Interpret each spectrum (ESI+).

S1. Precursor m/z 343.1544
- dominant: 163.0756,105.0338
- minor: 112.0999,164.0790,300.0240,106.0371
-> Best ion formula, uncertain: C20H23O5+. Another ion of the same compound would help confirm this. Estimated probability 0.89. Observed at 398 s.
Peaks: 163.0756 = C10H11O2+ | 105.0338 = C7H5O+

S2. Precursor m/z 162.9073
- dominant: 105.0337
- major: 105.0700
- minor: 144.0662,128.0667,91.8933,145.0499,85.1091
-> No formula scored well. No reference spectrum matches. Observed at 396 s.

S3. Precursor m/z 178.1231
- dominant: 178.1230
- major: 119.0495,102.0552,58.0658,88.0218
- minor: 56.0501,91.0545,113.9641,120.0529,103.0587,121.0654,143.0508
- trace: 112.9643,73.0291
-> Ion C11H16NO+, likely [M+H]+ of C11H15NO; structure open. This scan alone may not settle the call. Estimated probability 0.85. Observed at 396 s.
Peaks: 178.1230 = C11H16NO+ precursor | 121.0654 = C8H9O+ (loss of C3H7N) | 119.0495 = C8H7O+ (loss of C3H9N) | 91.0545 = C7H7+ (loss of C4H9NO) | 58.0658 = C3H8N+ | 56.0501 = C3H6N+

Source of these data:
Organism or sample type: Rattus norvegicus
Acquired on: Q Exactive
Sex: male
Dataset: Nicotine Feeding Response Metabolomics
Accession: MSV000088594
